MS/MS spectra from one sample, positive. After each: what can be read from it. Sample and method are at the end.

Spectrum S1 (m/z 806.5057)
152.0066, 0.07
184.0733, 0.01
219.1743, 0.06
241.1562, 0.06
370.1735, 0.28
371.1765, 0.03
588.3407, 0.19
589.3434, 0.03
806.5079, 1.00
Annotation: Tentatively CC(C)Cc1cc(Cn2c(=O)n(Cc3cc(CC(C)C)c(O)c(C(C)(C)C)c3)c(=O)n(Cc3cc(CC(C)C)c(O)c(C(C)(C)C)c3)c2=O)cc(C(C)(C)C)c1O or a related isomer (C48H69N3O6, [M+Na]+). Class: Benzene and substituted derivatives. Confidence 0.51. tR 843 s.
Peak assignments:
806.5079 = C48H69N3NaO6+ (precursor)
370.1735 = C18H25N3NaO4+
241.1562 = C15H22NaO+
219.1743 = C15H23O+
152.0066 = C3H3N3NaO3+
Chance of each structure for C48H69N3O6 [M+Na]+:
Irganox 3114, CC(C)(C)c1cc(Cn2c(=O)n(Cc3cc(C(C)(C)C)c(O)c(C(C)(C)C)c3)c(=O)n(Cc3cc(C(C)(C)C)c(O)c(C(C)(C)C)c3)c2=O)cc(C(C)(C)C)c1O: 0.30
CC(C)Cc1cc(Cn2c(=O)n(Cc3cc(CC(C)C)c(O)c(C(C)(C)C)c3)c(=O)n(Cc3cc(CC(C)C)c(O)c(C(C)(C)C)c3)c2=O)cc(C(C)(C)C)c1O: 0.03
none of these: 0.67

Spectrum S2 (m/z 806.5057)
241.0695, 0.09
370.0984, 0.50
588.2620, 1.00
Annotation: Ion formula probably C48H69N3NaO6+. A better scan would help confirm this. tR 844 s.

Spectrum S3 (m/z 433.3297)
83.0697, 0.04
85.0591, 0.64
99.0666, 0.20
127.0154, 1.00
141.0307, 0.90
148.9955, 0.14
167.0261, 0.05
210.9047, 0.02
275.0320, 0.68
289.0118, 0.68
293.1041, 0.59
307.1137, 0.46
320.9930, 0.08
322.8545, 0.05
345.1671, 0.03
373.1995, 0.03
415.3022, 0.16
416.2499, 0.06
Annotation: Ion formula probably C27H45O4+. A better scan would help confirm this. Some main peaks are unassigned, so the spectrum may be mixed. tR 847 s.

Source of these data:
Sample origin: Homo sapiens
MS platform: LTQ Velos ETD
Study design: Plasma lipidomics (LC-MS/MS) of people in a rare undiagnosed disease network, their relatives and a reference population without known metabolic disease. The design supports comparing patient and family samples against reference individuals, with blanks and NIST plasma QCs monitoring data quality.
This injection: clinical group: undiagnosed disease network participant (proband or relative); method: LC-MS/MS lipidomics positive mode; material: blood plasma
Project: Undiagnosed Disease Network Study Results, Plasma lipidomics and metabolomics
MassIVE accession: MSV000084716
